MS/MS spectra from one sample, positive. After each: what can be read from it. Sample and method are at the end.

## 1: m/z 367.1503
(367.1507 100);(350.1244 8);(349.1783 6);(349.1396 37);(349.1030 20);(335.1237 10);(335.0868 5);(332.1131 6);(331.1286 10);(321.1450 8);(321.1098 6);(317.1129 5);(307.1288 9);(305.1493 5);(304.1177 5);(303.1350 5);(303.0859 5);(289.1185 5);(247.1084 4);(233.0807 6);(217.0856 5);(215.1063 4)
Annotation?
Ion formula probably C17H23N2O7+. Eluted at 2.6 min.
Fragment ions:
  215.1063 C14H15O2+ (loss of C3H8N2O5)
  217.0856 C13H13O3+ (loss of C4H10N2O4)
  233.0807 C13H13O4+ (loss of C4H10N2O3)
  289.1185 C15H17N2O4+ (loss of C2H6O3)
  303.0859 C16H15O6+ (loss of CH8N2O)
  304.1177 C16H18NO5+ (loss of CH5NO2)
  305.1493 C16H21N2O4+ (loss of CH2O3)
  307.1288 C15H19N2O5+ (loss of C2H4O2)
  317.1129 C16H17N2O5+ (loss of CH6O2)
  331.1286 C17H19N2O5+ (loss of 2 H2O)
  332.1131 C17H18NO6+ (loss of H2O + NH3)
  335.1237 C16H19N2O6+ (loss of CH4O)
  349.1396 C17H21N2O6+ (loss of H2O)
  367.1507 C17H23N2O7+ (precursor)

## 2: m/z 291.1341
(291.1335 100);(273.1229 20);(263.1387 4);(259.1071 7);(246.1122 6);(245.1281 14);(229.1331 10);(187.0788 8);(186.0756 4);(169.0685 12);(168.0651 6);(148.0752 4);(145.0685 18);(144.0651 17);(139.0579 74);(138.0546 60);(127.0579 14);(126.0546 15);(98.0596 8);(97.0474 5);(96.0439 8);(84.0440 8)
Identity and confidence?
Ion formula probably C15H19N2O4+. Eluted at 2.6 min.
Fragment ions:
  84.0440 C4H6NO+
  96.0439 C5H6NO+ (loss of C10H13NO3)
  98.0596 C5H8NO+ (loss of C10H11NO3)
  126.0546 C6H8NO2+ (loss of C9H11NO2)
  138.0546 C7H8NO2+ (loss of C8H11NO2)
  144.0651 C6H10NO3+ (loss of C9H9NO)
  148.0752 C9H10NO+ (loss of C6H9NO3)
  168.0651 C8H10NO3+ (loss of C7H9NO)
  186.0756 C8H12NO4+ (loss of C7H7N)
  229.1331 C14H17N2O+ (loss of CH2O3)
  245.1281 C14H17N2O2+ (loss of CH2O2)
  246.1122 C14H16NO3+ (loss of CH3NO)
  259.1071 C14H15N2O3+ (loss of CH4O)
  263.1387 C14H19N2O3+ (loss of CO)
  273.1229 C15H17N2O3+ (loss of H2O)
  291.1335 C15H19N2O4+ (precursor)

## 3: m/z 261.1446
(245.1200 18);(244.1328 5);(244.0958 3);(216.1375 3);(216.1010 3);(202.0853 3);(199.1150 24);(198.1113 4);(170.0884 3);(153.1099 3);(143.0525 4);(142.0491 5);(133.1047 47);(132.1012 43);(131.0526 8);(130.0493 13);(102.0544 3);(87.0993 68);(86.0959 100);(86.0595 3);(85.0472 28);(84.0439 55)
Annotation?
Likely gamma-Glutamylleucine, CC(C)CC(NC(=O)CCC(N)C(=O)O)C(=O)O or a close isomer (C11H20N2O5, [M+H]+). Class: Carboxylic acids and derivatives. Eluted at 2.6 min.
Fragment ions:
  84.0439 C4H6NO+ (loss of C7H15NO4)
  86.0959 C5H12N+ (loss of C6H9NO5)
  130.0493 C5H8NO3+ (loss of C6H13NO2)
  132.1012 C6H14NO2+ (loss of C5H7NO3)
  142.0491 C6H8NO3+ (loss of C5H13NO2)
  198.1113 C10H16NO3+ (loss of CH5NO2)
Candidates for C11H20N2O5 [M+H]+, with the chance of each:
  gamma-Glutamylleucine, CC(C)CC(NC(=O)CCC(N)C(=O)O)C(=O)O, p=0.31
  Glu-Leu, CC(C)CC(NC(=O)C(N)CCC(=O)O)C(=O)O, p=0.04
  gamma-Glu-Ile, CCC(C)C(NC(=O)CCC(N)C(=O)O)C(=O)O, p=0.04
  something else, p=0.61

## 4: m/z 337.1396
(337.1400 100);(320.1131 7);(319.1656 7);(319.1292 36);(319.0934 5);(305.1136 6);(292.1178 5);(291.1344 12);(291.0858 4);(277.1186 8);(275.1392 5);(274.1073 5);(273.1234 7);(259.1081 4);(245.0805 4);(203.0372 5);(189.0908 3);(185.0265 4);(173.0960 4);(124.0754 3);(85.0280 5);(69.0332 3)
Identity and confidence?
Ion formula probably C16H21N2O6+. Eluted at 2.6 min.

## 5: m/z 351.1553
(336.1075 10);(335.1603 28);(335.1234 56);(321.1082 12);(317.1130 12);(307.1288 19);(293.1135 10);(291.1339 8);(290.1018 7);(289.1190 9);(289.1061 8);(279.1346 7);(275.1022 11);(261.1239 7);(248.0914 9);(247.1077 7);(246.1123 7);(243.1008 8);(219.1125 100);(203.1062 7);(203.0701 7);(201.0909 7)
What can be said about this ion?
Ion formula C17H23N2O6+; adduct and structure open. A better scan would help confirm this. Eluted at 2.7 min.
Fragment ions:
  201.0909 C13H13O2+ (loss of C4H10N2O4)
  203.0701 C12H11O3+ (loss of C5H12N2O3)
  203.1062 C13H15O2+ (loss of C4H8N2O4)
  219.1125 C12H15N2O2+ (loss of C5H8O4)
  243.1008 C15H15O3+ (loss of C2H8N2O3)
  246.1123 C14H16NO3+ (loss of C3H7NO3)
  247.1077 C13H15N2O3+ (loss of C4H8O3)
  248.0914 C13H14NO4+ (loss of C4H9NO2)
  275.1022 C14H15N2O4+ (loss of C3H8O2)
  289.1061 C16H17O5+ (loss of CH6N2O)
  290.1018 C15H16NO5+ (loss of C2H7NO)
  291.1339 C15H19N2O4+ (loss of C2H4O2)
  293.1135 C14H17N2O5+ (loss of C3H6O)
  307.1288 C15H19N2O5+ (loss of C2H4O)
  317.1130 C16H17N2O5+ (loss of CH6O)
  321.1082 C15H17N2O6+ (loss of C2H6)
  335.1234 C16H19N2O6+ (loss of CH4)

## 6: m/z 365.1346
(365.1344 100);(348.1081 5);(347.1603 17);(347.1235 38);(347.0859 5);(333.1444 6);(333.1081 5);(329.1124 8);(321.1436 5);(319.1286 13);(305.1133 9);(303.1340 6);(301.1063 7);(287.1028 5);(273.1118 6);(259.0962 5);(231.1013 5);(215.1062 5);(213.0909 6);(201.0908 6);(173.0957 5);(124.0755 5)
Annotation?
Ion formula probably C17H21N2O7+. Eluted at 2.7 min.
Fragment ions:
  124.0755 C7H10NO+
  173.0957 C12H13O+ (loss of C5H8N2O6)
  201.0908 C13H13O2+ (loss of C4H8N2O5)
  213.0909 C14H13O2+ (loss of C3H8N2O5)
  215.1062 C14H15O2+ (loss of C3H6N2O5)
  231.1013 C14H15O3+ (loss of C3H6N2O4)
  259.0962 C15H15O4+ (loss of C2H6N2O3)
  273.1118 C16H17O4+ (loss of CH4N2O3)
  287.1028 C15H15N2O4+ (loss of C2H6O3)
  303.1340 C16H19N2O4+ (loss of CH2O3)
  305.1133 C15H17N2O5+ (loss of C2H4O2)
  319.1286 C16H19N2O5+ (loss of CH2O2)
  321.1436 C16H21N2O5+ (loss of CO2)
  329.1124 C17H17N2O5+ (loss of 2 H2O)
  333.1081 C16H17N2O6+ (loss of CH4O)
  347.1235 C17H19N2O6+ (loss of H2O)
  348.1081 C17H18NO7+ (loss of NH3)
  365.1344 C17H21N2O7+ (precursor)

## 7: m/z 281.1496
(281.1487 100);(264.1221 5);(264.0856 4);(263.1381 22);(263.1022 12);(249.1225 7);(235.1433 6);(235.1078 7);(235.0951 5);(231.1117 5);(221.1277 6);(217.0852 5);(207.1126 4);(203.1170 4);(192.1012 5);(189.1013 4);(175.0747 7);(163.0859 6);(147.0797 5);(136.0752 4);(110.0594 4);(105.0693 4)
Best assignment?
Likely formula C14H20N2O4 ([M+H]+, ion C14H21N2O4+). Eluted at 2.7 min.
Fragment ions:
  105.0693 C8H9+ (loss of C6H12N2O4)
  110.0594 C6H8NO+ (loss of C8H13NO3)
  136.0752 C8H10NO+ (loss of C6H11NO3)
  147.0797 C10H11O+ (loss of C4H10N2O3)
  163.0859 C9H11N2O+ (loss of C5H10O3)
  175.0747 C11H11O2+ (loss of C3H10N2O2)
  189.1013 C11H13N2O+ (loss of C3H8O3)
  192.1012 C11H14NO2+ (loss of C3H7NO2)
  203.1170 C12H15N2O+ (loss of C2H6O3)
  207.1126 C11H15N2O2+ (loss of C3H6O2)
  217.0852 C13H13O3+ (loss of CH8N2O)
  221.1277 C12H17N2O2+ (loss of C2H4O2)
  231.1117 C13H15N2O2+ (loss of CH6O2)
  235.0951 C13H15O4+ (loss of CH6N2)
  235.1078 C12H15N2O3+ (loss of C2H6O)
  235.1433 C13H19N2O2+ (loss of CH2O2)
  249.1225 C13H17N2O3+ (loss of CH4O)
  263.1381 C14H19N2O3+ (loss of H2O)
  264.1221 C14H18NO4+ (loss of NH3)
  281.1487 C14H21N2O4+ (precursor)

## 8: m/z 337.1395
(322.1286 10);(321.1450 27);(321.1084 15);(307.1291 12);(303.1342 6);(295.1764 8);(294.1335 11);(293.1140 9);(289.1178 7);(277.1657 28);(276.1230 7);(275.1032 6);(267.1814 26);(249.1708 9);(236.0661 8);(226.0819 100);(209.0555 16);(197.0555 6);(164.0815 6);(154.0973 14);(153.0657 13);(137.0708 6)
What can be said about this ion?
Ion formula probably C16H21N2O6+. A better scan would help confirm this. Eluted at 2.7 min.

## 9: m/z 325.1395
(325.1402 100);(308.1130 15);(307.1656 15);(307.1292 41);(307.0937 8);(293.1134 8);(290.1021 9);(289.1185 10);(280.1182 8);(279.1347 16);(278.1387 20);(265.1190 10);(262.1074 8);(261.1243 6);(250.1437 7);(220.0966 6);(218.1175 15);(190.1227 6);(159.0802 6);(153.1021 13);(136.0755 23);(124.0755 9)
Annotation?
Ion formula C15H21N2O6+; adduct and structure open. Eluted at 2.7 min.
Fragment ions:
  124.0755 C7H10NO+
  136.0755 C8H10NO+ (loss of C7H11NO5)
  153.1021 C8H13N2O+ (loss of C7H8O5)
  159.0802 C11H11O+ (loss of C4H10N2O5)
  190.1227 C12H16NO+ (loss of C3H5NO5)
  218.1175 C13H16NO2+ (loss of C2H5NO4)
  220.0966 C12H14NO3+ (loss of C3H7NO3)
  250.1437 C14H20NO3+ (loss of CHNO3)
  262.1074 C14H16NO4+ (loss of CH5NO2)
  280.1182 C14H18NO5+ (loss of CH3NO)
  289.1185 C15H17N2O4+ (loss of 2 H2O)
  290.1021 C15H16NO5+ (loss of H2O + NH3)
  293.1134 C14H17N2O5+ (loss of CH4O)
  308.1130 C15H18NO6+ (loss of NH3)
  325.1402 C15H21N2O6+ (precursor)

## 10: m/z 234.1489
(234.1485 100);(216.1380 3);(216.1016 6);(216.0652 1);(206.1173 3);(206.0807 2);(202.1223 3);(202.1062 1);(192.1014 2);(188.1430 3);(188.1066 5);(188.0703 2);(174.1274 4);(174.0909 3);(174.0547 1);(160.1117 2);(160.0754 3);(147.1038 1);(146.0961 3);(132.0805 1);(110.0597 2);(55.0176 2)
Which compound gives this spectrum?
Ion formula C14H20NO2+; adduct and structure open. Eluted at 2.8 min.
Fragment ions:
  55.0176 C3H3O+ (loss of C11H17NO)
  110.0597 C6H8NO+ (loss of C8H12O)
  132.0805 C9H10N+ (loss of C5H10O2)
  146.0961 C10H12N+ (loss of C4H8O2)
  147.1038 C10H13N+•
  160.0754 C10H10NO+ (loss of C4H10O)
  160.1117 C11H14N+ (loss of C3H6O2)
  174.0909 C11H12NO+ (loss of C3H8O)
  174.1274 C12H16N+ (loss of C2H4O2)
  188.1066 C12H14NO+ (loss of C2H6O)
  188.1430 C13H18N+ (loss of CH2O2)
  192.1014 C11H14NO2+ (loss of C3H6)
  202.1223 C13H16NO+ (loss of CH4O)
  206.1173 C12H16NO2+ (loss of C2H4)
  216.1380 C14H18NO+ (loss of H2O)
  234.1485 C14H20NO2+ (precursor)

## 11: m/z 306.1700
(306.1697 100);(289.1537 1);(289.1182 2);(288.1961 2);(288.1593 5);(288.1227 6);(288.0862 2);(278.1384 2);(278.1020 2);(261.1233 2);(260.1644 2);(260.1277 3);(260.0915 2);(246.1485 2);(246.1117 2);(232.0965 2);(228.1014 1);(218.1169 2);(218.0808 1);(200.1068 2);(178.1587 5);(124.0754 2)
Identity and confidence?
Ion formula probably C17H24NO4+. Eluted at 2.8 min.
Fragment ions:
  124.0754 C7H10NO+ (loss of C10H14O3)
  178.1587 C12H20N+ (loss of C5H4O4)
  200.1068 C13H14NO+ (loss of C4H10O3)
  218.0808 C12H12NO3+ (loss of C5H12O)
  218.1169 C13H16NO2+ (loss of C4H8O2)
  228.1014 C14H14NO2+ (loss of C3H10O2)
  232.0965 C13H14NO3+ (loss of C4H10O)
  246.1117 C14H16NO3+ (loss of C3H8O)
  246.1485 C15H20NO2+ (loss of C2H4O2)
  260.1277 C15H18NO3+ (loss of C2H6O)
  260.1644 C16H22NO2+ (loss of CH2O2)
  278.1384 C15H20NO4+ (loss of C2H4)
  288.1593 C17H22NO3+ (loss of H2O)
  306.1697 C17H24NO4+ (precursor)

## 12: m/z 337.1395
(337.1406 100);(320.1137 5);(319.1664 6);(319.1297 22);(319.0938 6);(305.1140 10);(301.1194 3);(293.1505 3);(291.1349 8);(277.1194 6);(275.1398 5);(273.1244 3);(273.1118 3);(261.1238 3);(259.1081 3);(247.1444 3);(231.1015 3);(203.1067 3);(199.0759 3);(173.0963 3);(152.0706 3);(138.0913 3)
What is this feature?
Ion formula C16H21N2O6+; adduct and structure open. Eluted at 2.8 min.

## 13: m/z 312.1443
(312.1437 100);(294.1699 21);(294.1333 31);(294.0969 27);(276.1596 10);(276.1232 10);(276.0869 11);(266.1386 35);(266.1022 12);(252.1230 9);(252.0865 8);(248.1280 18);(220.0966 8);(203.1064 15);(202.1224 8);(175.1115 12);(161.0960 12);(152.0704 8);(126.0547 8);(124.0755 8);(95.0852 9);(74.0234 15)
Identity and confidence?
Likely formula C15H21NO6 ([M+H]+, ion C15H22NO6+). Eluted at 2.9 min.
Fragment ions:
  74.0234 C2H4NO2+
  95.0852 C7H11+
  124.0755 C7H10NO+ (loss of C8H12O5)
  126.0547 C6H8NO2+ (loss of C9H14O4)
  152.0704 C8H10NO2+ (loss of C7H12O4)
  161.0960 C11H13O+ (loss of C4H9NO5)
  175.1115 C12H15O+ (loss of C3H7NO5)
  202.1224 C13H16NO+ (loss of C2H6O5)
  203.1064 C13H15O2+ (loss of C2H7NO4)
  220.0966 C12H14NO3+ (loss of C3H8O3)
  248.1280 C14H18NO3+ (loss of CH2O2 + H2O)
  252.0865 C12H14NO5+ (loss of C3H8O)
  252.1230 C13H18NO4+ (loss of C2H4O2)
  266.1022 C13H16NO5+ (loss of C2H6O)
  266.1386 C14H20NO4+ (loss of CH2O2)
  276.1232 C15H18NO4+ (loss of 2 H2O)
  294.1333 C15H20NO5+ (loss of H2O)
  312.1437 C15H22NO6+ (precursor)

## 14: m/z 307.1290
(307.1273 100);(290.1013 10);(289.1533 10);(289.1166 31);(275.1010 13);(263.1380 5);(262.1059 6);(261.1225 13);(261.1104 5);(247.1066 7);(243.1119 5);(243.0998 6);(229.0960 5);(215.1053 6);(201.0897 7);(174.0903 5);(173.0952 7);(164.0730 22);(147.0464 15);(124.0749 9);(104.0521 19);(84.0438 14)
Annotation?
Ion formula C15H19N2O5+; adduct and structure open. Eluted at 2.9 min.
Fragment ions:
  84.0438 C4H6NO+
  124.0749 C7H10NO+ (loss of C8H9NO4)
  173.0952 C12H13O+ (loss of C3H6N2O4)
  174.0903 C11H12NO+ (loss of C4H7NO4)
  201.0897 C13H13O2+ (loss of C2H6N2O3)
  215.1053 C14H15O2+ (loss of CH4N2O3)
  229.0960 C13H13N2O2+ (loss of C2H6O3)
  243.1119 C14H15N2O2+ (loss of CH2O2 + H2O)
  247.1066 C13H15N2O3+ (loss of C2H4O2)
  261.1225 C14H17N2O3+ (loss of CH2O2)
  262.1059 C14H16NO4+ (loss of CH3NO)
  263.1380 C14H19N2O3+ (loss of CO2)
  290.1013 C15H16NO5+ (loss of NH3)
  307.1273 C15H19N2O5+ (precursor)

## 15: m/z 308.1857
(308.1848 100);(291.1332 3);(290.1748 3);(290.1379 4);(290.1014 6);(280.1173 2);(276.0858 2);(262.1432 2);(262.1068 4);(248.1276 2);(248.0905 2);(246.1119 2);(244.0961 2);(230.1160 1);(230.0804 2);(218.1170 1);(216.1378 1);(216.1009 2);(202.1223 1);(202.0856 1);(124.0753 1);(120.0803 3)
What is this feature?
Ion formula probably C17H26NO4+. A better scan would help confirm this. Eluted at 2.9 min.

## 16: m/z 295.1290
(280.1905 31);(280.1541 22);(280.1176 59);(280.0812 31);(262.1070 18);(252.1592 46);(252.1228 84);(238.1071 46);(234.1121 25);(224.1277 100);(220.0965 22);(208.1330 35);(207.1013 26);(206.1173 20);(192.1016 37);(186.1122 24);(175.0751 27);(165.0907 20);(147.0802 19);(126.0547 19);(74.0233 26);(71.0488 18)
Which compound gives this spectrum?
Likely formula C14H18N2O5 ([M+H]+, ion C14H19N2O5+). Eluted at 2.9 min.
Fragment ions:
  71.0488 C4H7O+
  74.0233 C2H4NO2+
  126.0547 C6H8NO2+ (loss of C8H11NO3)
  147.0802 C10H11O+ (loss of C4H8N2O4)
  165.0907 C10H13O2+ (loss of C4H6N2O3)
  175.0751 C11H11O2+ (loss of C3H8N2O3)
  186.1122 C9H16NO3+ (loss of C5H3NO2)
  192.1016 C11H14NO2+ (loss of C3H5NO3)
  206.1173 C12H16NO2+ (loss of C2H3NO3)
  207.1013 C12H15O3+ (loss of C2H4N2O2)
  208.1330 C12H18NO2+ (loss of C2HNO3)
  220.0965 C12H14NO3+ (loss of C2H5NO2)
  224.1277 C12H18NO3+ (loss of C2HNO2)
  234.1121 C13H16NO3+ (loss of CH3NO2)
  238.1071 C12H16NO4+ (loss of C2H3NO)
  252.1228 C13H18NO4+ (loss of HNCO)

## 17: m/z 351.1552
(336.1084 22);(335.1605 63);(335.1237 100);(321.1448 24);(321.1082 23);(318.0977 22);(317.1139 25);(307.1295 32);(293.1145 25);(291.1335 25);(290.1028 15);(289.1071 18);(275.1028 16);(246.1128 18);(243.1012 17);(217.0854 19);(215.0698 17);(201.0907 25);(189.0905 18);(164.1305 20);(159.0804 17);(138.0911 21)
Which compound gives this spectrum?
Ion formula C17H23N2O6+; adduct and structure open. A better scan would help confirm this. Eluted at 2.9 min.
Fragment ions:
  138.0911 C8H12NO+
  159.0804 C11H11O+ (loss of C6H12N2O5)
  164.1305 C10H16N2+•
  189.0905 C12H13O2+ (loss of C5H10N2O4)
  201.0907 C13H13O2+ (loss of C4H10N2O4)
  215.0698 C13H11O3+ (loss of C4H12N2O3)
  217.0854 C13H13O3+ (loss of C4H10N2O3)
  243.1012 C15H15O3+ (loss of C2H8N2O3)
  246.1128 C14H16NO3+ (loss of C3H7NO3)
  275.1028 C14H15N2O4+ (loss of C3H8O2)
  289.1071 C16H17O5+ (loss of CH6N2O)
  291.1335 C15H19N2O4+ (loss of C2H4O2)
  321.1082 C15H17N2O6+ (loss of C2H6)
  335.1237 C16H19N2O6+ (loss of CH4)

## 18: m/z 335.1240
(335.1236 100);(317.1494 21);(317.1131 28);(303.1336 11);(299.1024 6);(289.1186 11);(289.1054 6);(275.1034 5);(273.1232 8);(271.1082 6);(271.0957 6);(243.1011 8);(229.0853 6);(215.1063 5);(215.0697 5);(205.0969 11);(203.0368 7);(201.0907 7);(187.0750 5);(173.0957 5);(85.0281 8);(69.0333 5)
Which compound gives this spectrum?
Likely formula C16H18N2O6 ([M+H]+, ion C16H19N2O6+). Eluted at 3.0 min.
Fragment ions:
  69.0333 C4H5O+
  85.0281 C4H5O2+
  173.0957 C12H13O+ (loss of C4H6N2O5)
  187.0750 C12H11O2+ (loss of C4H8N2O4)
  201.0907 C13H13O2+ (loss of C3H6N2O4)
  205.0969 C11H13N2O2+ (loss of C5H6O4)
  215.0697 C13H11O3+ (loss of C3H8N2O3)
  215.1063 C14H15O2+ (loss of C2H4N2O4)
  229.0853 C14H13O3+ (loss of C2H6N2O3)
  243.1011 C15H15O3+ (loss of CH4N2O3)
  273.1232 C15H17N2O3+ (loss of CH2O3)
  289.1186 C15H17N2O4+ (loss of CH2O2)
  299.1024 C16H15N2O4+ (loss of 2 H2O)
  317.1131 C16H17N2O5+ (loss of H2O)
  335.1236 C16H19N2O6+ (precursor)

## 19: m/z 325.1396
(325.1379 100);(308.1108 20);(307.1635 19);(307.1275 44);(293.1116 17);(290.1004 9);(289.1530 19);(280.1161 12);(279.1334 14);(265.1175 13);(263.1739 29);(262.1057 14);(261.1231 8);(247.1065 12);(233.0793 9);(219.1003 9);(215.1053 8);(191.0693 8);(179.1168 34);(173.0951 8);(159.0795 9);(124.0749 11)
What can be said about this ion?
Ion formula C15H21N2O6+; adduct and structure open. A better scan would help confirm this. Eluted at 3.0 min.
Fragment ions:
  124.0749 C7H10NO+
  159.0795 C11H11O+ (loss of C4H10N2O5)
  173.0951 C12H13O+ (loss of C3H8N2O5)
  179.1168 C10H15N2O+ (loss of C5H6O5)
  191.0693 C11H11O3+ (loss of C4H10N2O3)
  215.1053 C14H15O2+ (loss of CH6N2O4)
  219.1003 C13H15O3+ (loss of C2H6N2O3)
  247.1065 C13H15N2O3+ (loss of C2H6O3)
  261.1231 C14H17N2O3+ (loss of CH2O2 + H2O)
  265.1175 C13H17N2O4+ (loss of C2H4O2)
  279.1334 C14H19N2O4+ (loss of CH2O2)
  293.1116 C14H17N2O5+ (loss of CH4O)
  307.1275 C15H19N2O5+ (loss of H2O)
  325.1379 C15H21N2O6+ (precursor)

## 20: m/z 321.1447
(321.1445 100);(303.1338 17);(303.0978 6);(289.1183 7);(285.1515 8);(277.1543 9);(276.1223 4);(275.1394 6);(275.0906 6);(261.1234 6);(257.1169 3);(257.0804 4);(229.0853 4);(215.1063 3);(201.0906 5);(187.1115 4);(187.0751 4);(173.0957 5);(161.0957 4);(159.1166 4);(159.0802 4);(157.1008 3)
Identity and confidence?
Ion formula C16H21N2O5+; adduct and structure open. A better scan would help confirm this. Eluted at 3.1 min.
Fragment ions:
  157.1008 C12H13+ (loss of C4H8N2O5)
  159.0802 C11H11O+ (loss of C5H10N2O4)
  159.1166 C12H15+ (loss of C4H6N2O5)
  161.0957 C11H13O+ (loss of C5H8N2O4)
  173.0957 C12H13O+ (loss of C4H8N2O4)
  187.0751 C12H11O2+ (loss of C4H10N2O3)
  187.1115 C13H15O+ (loss of C3H6N2O4)
  201.0906 C13H13O2+ (loss of C3H8N2O3)
  215.1063 C14H15O2+ (loss of C2H6N2O3)
  229.0853 C14H13O3+ (loss of C2H8N2O2)
  257.0804 C15H13O4+ (loss of CH8N2O)
  261.1234 C14H17N2O3+ (loss of C2H4O2)
  275.0906 C15H15O5+ (loss of CH6N2)
  275.1394 C15H19N2O3+ (loss of CH2O2)
  276.1223 C15H18NO4+ (loss of CH3NO)
  277.1543 C15H21N2O3+ (loss of CO2)
  289.1183 C15H17N2O4+ (loss of CH4O)
  303.1338 C16H19N2O4+ (loss of H2O)
  321.1445 C16H21N2O5+ (precursor)

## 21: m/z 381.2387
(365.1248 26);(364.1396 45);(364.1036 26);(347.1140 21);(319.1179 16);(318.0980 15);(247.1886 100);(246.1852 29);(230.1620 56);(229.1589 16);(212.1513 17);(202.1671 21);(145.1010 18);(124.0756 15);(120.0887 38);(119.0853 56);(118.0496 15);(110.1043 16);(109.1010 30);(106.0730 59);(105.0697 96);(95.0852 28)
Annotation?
Ion formula probably C20H33N2O5+. This ion alone may not settle the call. Eluted at 3.2 min.
Fragment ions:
  95.0852 C7H11+
  105.0697 C8H9+
  109.1010 C8H13+
  118.0496 C4H8NO3+
  119.0853 C9H11+
  124.0756 C7H10NO+
  145.1010 C11H13+
  229.1589 C16H21O+ (loss of C4H12N2O4)
  246.1852 C16H24NO+ (loss of C4H9NO4)

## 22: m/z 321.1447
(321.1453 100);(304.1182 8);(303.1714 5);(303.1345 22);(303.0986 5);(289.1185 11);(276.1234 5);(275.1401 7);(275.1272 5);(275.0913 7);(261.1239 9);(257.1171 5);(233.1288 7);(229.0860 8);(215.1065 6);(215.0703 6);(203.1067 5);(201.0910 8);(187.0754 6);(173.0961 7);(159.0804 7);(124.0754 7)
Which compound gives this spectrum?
Ion formula C16H21N2O5+; adduct and structure open. A better scan would help confirm this. Eluted at 3.2 min.
Fragment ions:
  124.0754 C7H10NO+ (loss of C9H11NO4)
  159.0804 C11H11O+ (loss of C5H10N2O4)
  173.0961 C12H13O+ (loss of C4H8N2O4)
  187.0754 C12H11O2+ (loss of C4H10N2O3)
  201.0910 C13H13O2+ (loss of C3H8N2O3)
  203.1067 C13H15O2+ (loss of C3H6N2O3)
  215.0703 C13H11O3+ (loss of C3H10N2O2)
  215.1065 C14H15O2+ (loss of C2H6N2O3)
  229.0860 C14H13O3+ (loss of C2H8N2O2)
  233.1288 C13H17N2O2+ (loss of C3H4O3)
  275.0913 C15H15O5+ (loss of CH6N2)
  276.1234 C15H18NO4+ (loss of CH3NO)
  289.1185 C15H17N2O4+ (loss of CH4O)
  304.1182 C16H18NO5+ (loss of NH3)
  321.1453 C16H21N2O5+ (precursor)

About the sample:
Instrument: Orbitrap Fusion Lumos
Preparation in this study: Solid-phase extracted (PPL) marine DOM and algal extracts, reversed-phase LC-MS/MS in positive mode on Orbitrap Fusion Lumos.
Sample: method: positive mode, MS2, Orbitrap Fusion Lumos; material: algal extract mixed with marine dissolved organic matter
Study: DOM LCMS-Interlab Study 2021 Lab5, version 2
